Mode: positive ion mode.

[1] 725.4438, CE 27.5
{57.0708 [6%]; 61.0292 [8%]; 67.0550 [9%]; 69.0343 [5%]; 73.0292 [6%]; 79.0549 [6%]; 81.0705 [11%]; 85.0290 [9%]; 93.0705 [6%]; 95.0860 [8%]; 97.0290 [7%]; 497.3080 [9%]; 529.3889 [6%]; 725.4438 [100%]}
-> Low-mass fragments fit 97.0290 C5H5O2+, 95.0860 C7H11+, 93.0705 C7H9+, 85.0290 C4H5O2+, 81.0705 C6H9+, 79.0549 C6H7+.

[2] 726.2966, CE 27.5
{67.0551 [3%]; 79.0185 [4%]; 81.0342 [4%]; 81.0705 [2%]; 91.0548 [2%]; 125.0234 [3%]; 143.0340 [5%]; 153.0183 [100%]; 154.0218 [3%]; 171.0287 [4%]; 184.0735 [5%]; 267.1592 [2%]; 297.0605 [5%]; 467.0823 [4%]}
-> Tentative composition C34H48NO16+. Likely class: Prenol lipids.
Annotated peaks: 81.0342 C5H5O+ | 143.0340 C6H7O4+ | 153.0183 C7H5O4+ | 297.0605 C13H13O8+

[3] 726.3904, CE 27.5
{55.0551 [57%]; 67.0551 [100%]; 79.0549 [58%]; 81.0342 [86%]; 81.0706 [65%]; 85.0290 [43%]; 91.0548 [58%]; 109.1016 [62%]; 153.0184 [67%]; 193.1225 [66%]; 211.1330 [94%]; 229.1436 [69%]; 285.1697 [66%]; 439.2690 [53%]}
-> Low-mass fragments fit 109.1016 C8H13+, 91.0548 C7H7+, 85.0290 C4H5O2+.

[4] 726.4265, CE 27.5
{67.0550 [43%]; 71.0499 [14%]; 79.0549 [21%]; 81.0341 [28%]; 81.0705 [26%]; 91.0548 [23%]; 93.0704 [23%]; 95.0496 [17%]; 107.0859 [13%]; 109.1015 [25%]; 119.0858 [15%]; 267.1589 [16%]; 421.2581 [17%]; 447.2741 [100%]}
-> Low-mass fragments fit 119.0858 C9H11+, 109.1015 C8H13+, 107.0859 C8H11+, 95.0496 C6H7O+, 93.0704 C7H9+, 91.0548 C7H7+, 81.0705 C6H9+, 81.0341 C5H5O+, 79.0549 C6H7+.

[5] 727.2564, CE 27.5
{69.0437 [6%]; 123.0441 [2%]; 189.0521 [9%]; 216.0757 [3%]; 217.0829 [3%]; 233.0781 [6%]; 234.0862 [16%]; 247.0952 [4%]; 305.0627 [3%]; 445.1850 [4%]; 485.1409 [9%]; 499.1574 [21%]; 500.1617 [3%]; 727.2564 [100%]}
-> Tentative composition C35H44NaO15+.
Annotated peaks: 123.0441 C7H7O2+ | 189.0521 C9H10NaO3+ | 216.0757 C11H13NaO3+• | 217.0829 C11H14NaO3+ | 233.0781 C11H14NaO4+ | 234.0862 C11H15NaO4+• | 247.0952 C12H16NaO4+ | 305.0627 C13H14NaO7+ | 485.1409 C23H26NaO10+ | 499.1574 C24H28NaO10+ | 727.2564 C35H44NaO15+ (precursor)

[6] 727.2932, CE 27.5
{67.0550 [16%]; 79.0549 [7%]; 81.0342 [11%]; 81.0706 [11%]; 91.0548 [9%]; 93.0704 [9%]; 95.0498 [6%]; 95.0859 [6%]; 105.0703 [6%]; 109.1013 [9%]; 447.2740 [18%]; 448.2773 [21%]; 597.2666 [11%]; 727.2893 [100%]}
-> Low-mass fragments fit 109.1013 C8H13+, 105.0703 C8H9+, 95.0859 C7H11+, 95.0498 C6H7O+, 93.0704 C7H9+, 91.0548 C7H7+, 81.0706 C6H9+, 81.0342 C5H5O+.

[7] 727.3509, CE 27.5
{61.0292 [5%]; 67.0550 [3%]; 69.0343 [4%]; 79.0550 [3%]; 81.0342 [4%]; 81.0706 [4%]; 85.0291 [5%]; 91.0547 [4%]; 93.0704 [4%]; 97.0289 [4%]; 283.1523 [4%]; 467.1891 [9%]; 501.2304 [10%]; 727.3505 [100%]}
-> Low-mass fragments fit 97.0289 C5H5O2+, 93.0704 C7H9+, 91.0547 C7H7+, 81.0706 C6H9+, 81.0342 C5H5O+.

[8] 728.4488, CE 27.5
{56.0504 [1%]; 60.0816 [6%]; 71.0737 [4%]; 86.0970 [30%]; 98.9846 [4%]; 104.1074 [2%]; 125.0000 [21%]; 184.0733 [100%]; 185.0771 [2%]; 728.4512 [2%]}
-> Tentatively the lipid PS 32:4 (C38H66NO10P, [M+H]+).
Annotated peaks: 60.0816 C3H10N+ | 86.0970 C5H12N+ | 125.0000 C2H6O4P+ | 184.0733 C5H15NO4P+ | 728.4512 C38H67NO10P+ (precursor)

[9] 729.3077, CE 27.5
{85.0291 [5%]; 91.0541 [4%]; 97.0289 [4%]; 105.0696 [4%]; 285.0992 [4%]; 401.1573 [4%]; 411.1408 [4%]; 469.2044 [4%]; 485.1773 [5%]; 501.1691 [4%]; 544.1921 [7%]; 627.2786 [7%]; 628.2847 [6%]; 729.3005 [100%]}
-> Formula candidates: C33H49N2O16+ (score 0.79, explains 90%). If right, neutral C33H48N2O16, [M+H]+. Assuming C33H49N2O16+: main product ions: 627.2786 C29H43N2O13+, 485.1773 C21H29N2O11+, 469.2044 C18H33N2O12+, 411.1408 C18H23N2O9+, 401.1573 C17H25N2O9+, 105.0696 C8H9+, 97.0289 C5H5O2+, 91.0541 C7H7+, 85.0291 C4H5O2+.

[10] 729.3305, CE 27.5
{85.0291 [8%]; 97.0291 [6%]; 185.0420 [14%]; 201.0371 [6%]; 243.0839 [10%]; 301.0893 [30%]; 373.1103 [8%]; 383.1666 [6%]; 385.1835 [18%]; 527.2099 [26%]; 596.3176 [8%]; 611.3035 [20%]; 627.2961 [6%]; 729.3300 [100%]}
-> Low-mass fragments fit 97.0291 C5H5O2+, 85.0291 C4H5O2+.

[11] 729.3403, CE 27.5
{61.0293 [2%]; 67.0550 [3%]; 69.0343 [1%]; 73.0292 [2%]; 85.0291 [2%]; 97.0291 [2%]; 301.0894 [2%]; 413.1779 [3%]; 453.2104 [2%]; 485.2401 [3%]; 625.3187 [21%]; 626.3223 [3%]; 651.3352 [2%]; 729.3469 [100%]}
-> Unknown.

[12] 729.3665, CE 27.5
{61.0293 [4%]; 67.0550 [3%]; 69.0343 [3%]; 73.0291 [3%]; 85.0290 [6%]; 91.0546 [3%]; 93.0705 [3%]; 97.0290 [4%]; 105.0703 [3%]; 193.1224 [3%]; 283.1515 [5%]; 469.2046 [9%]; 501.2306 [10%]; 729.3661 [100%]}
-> Tentative composition C34H58NaO15+.
Annotated peaks: 61.0293 C2H5O2+ | 67.0550 C5H7+ | 69.0343 C4H5O+ | 73.0291 C3H5O2+ | 85.0290 C4H5O2+ | 91.0546 C7H7+ | 93.0705 C7H9+ | 97.0290 C5H5O2+ | 105.0703 C8H9+ | 193.1224 C12H17O2+ | 283.1515 C13H24NaO5+ | 469.2046 C21H34NaO10+ | 501.2306 C22H38NaO11+ | 729.3661 C34H58NaO15+ (precursor)

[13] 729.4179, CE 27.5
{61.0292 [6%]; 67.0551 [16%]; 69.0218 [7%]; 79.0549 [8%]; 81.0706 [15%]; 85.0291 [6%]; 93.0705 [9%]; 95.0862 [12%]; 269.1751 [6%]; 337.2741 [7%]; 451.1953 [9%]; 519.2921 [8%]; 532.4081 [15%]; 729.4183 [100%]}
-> Low-mass fragments fit 95.0862 C7H11+, 93.0705 C7H9+, 85.0291 C4H5O2+, 79.0549 C6H7+.

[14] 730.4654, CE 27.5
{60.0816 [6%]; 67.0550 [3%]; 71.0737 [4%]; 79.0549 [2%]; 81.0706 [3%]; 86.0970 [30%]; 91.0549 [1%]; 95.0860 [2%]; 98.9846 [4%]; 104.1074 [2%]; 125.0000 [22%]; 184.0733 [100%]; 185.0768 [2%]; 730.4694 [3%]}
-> Likely the lipid PC 30:4;O2 (C38H69NO10P, [M]+).
Annotated peaks: 60.0816 C3H10N+ | 86.0970 C5H12N+ | 125.0000 C2H6O4P+ | 184.0733 C5H15NO4P+ | 730.4694 C38H69NO10P+ (precursor)

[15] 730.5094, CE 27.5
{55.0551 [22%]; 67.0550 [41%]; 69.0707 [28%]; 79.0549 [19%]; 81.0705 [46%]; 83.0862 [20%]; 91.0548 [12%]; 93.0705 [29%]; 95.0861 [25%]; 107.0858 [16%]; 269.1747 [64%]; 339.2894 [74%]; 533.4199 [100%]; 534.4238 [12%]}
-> Formula candidates: C39H72NO11+ (score 0.65, explains 77%). Assuming C39H72NO11+: main product ions: 533.4199 C33H57O5+, 339.2894 C21H39O3+, 269.1747 C15H25O4+, 107.0858 C8H11+, 95.0861 C7H11+, 93.0705 C7H9+, 91.0548 C7H7+, 83.0862 C6H11+, 81.0705 C6H9+, 79.0549 C6H7+, 69.0707 C5H9+, 67.0550 C5H7+, 55.0551 C4H7+.

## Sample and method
Organism listed for the study: Callistemon rigidus
Instrument: Q Exactive
Project: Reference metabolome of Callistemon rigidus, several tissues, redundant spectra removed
